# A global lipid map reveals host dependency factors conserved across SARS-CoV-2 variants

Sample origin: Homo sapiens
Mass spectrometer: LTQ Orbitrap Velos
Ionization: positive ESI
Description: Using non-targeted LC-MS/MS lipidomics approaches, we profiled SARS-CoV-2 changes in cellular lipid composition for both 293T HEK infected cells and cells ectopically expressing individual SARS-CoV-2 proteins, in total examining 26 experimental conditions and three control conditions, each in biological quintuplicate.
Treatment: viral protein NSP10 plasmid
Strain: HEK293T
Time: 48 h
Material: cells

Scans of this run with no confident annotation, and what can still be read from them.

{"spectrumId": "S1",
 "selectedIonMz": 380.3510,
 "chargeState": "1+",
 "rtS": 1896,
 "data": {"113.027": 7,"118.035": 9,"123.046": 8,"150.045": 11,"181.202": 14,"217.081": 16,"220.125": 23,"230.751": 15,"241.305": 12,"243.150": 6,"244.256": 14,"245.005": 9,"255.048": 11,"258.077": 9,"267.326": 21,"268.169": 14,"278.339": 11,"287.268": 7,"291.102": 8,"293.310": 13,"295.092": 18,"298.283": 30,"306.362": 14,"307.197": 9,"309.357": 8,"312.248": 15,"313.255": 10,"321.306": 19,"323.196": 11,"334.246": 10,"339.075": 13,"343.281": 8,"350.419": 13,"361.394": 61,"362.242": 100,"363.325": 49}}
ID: Best ion formula, uncertain: C22H47NNaO2+. This ion alone may not settle the call.

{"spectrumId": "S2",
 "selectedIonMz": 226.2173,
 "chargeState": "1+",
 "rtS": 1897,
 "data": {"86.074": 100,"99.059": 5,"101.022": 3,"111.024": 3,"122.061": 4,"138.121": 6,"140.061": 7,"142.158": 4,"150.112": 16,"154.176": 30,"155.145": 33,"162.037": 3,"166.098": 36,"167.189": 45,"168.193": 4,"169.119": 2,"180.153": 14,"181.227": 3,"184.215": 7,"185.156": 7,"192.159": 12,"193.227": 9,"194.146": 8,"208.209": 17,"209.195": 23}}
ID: Best ion formula, uncertain: C14H28NO+. Much of the strong signal is not assigned to this ion.

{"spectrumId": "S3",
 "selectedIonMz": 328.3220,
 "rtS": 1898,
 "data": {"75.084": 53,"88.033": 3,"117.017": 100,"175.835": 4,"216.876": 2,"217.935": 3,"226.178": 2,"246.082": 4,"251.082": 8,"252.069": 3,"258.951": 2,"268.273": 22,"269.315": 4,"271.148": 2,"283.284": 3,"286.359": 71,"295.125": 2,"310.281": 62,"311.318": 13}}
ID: Best ion formula, uncertain: C20H42NO2+. Much of the strong signal is not assigned to this ion.

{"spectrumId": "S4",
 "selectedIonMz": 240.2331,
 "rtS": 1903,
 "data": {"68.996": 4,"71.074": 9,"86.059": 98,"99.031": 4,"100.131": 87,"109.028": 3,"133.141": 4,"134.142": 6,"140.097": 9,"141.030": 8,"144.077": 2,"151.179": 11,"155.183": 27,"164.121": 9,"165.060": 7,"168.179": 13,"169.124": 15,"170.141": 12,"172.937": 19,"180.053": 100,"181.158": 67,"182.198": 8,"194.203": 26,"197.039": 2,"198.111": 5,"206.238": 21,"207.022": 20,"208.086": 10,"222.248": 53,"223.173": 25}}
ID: Best ion formula, uncertain: C15H30NO+. This scan alone may not settle the call. Much of the strong signal is not assigned to this ion.

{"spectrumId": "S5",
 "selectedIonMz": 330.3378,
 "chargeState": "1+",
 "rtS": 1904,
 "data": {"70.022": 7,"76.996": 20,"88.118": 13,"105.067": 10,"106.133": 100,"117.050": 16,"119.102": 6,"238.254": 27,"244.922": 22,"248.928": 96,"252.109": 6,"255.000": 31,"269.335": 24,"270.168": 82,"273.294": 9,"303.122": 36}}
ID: Best ion formula, uncertain: C20H44NO2+. Much of the strong signal is not assigned to this ion.

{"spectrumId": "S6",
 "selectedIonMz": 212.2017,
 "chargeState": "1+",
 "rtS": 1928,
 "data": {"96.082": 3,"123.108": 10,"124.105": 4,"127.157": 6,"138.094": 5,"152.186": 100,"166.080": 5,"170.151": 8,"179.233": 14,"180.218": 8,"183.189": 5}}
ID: Best ion formula, uncertain: C13H26NO+. This scan alone may not settle the call. Much of the strong signal is not assigned to this ion.

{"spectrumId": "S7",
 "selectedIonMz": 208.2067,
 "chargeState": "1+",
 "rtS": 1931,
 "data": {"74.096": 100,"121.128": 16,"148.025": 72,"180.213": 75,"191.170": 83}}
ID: C14H26N+; most likely C14H25N as [M+H]+. No structure assigned.

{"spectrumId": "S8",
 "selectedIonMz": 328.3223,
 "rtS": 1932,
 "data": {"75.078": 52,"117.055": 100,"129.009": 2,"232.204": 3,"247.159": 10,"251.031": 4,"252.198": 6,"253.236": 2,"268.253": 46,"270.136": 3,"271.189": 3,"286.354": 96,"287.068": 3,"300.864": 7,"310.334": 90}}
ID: Best ion formula, uncertain: C20H42NO2+. Much of the strong signal is not assigned to this ion.

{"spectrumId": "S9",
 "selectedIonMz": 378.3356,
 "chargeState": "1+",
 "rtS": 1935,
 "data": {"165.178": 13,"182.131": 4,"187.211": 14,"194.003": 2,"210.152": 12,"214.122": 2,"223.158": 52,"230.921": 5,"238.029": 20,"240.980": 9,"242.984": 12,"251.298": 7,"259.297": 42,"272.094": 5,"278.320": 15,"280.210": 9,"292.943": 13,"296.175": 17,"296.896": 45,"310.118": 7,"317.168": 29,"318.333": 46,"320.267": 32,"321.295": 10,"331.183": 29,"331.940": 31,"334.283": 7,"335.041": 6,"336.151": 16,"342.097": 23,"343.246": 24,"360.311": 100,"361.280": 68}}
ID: Composition C22H45NNaO2+; not identified further. This ion alone may not settle the call. Much of the strong signal is not assigned to this ion.

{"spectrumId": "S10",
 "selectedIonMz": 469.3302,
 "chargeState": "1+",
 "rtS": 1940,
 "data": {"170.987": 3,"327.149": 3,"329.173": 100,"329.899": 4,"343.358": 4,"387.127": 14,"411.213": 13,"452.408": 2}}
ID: C28H46NaO4+; most likely C28H46O4 as [M+Na]+. No structure assigned. Class: Benzene and substituted derivatives. This scan alone may not settle the call.
Peaks:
- 329.173: C18H26NaO4+

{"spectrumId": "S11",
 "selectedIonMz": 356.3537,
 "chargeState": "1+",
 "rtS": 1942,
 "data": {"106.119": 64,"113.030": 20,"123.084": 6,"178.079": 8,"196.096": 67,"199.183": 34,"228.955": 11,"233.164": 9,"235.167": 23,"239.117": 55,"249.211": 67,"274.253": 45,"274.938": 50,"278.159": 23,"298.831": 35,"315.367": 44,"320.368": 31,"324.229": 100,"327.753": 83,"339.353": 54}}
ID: Best ion formula, uncertain: C22H46NO2+. Much of the strong signal is not assigned to this ion.

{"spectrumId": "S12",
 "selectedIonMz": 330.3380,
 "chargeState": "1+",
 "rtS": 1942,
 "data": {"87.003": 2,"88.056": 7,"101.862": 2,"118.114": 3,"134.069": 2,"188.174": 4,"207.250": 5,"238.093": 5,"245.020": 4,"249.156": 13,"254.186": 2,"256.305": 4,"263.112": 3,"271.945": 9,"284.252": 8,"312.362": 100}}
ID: Best ion formula, uncertain: C20H44NO2+. Much of the strong signal is not assigned to this ion.

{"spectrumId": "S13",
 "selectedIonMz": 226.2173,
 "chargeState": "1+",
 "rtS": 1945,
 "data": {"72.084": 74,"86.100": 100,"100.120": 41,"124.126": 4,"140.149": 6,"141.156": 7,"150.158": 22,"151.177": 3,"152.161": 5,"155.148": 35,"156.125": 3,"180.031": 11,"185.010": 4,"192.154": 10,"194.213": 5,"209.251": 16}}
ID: Best ion formula, uncertain: C14H28NO+. This scan alone may not settle the call. Much of the strong signal is not assigned to this ion.

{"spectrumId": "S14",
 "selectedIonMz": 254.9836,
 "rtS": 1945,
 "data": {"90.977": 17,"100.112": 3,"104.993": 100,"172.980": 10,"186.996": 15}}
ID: Probably not a sample metabolite as such: salt cluster ion, C5H7O6Na4+.

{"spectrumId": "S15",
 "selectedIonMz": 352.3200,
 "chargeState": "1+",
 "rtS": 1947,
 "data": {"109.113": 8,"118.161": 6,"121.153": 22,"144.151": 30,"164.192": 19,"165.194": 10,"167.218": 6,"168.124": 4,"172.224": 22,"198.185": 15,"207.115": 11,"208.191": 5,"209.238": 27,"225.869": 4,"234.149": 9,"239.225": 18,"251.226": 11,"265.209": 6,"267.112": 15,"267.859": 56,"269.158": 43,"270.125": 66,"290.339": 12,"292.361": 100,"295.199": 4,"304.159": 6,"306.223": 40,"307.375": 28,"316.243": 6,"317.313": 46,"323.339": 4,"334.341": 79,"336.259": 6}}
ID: Best ion formula, uncertain: C20H43NNaO2+. This ion alone may not settle the call. Much of the strong signal is not assigned to this ion.
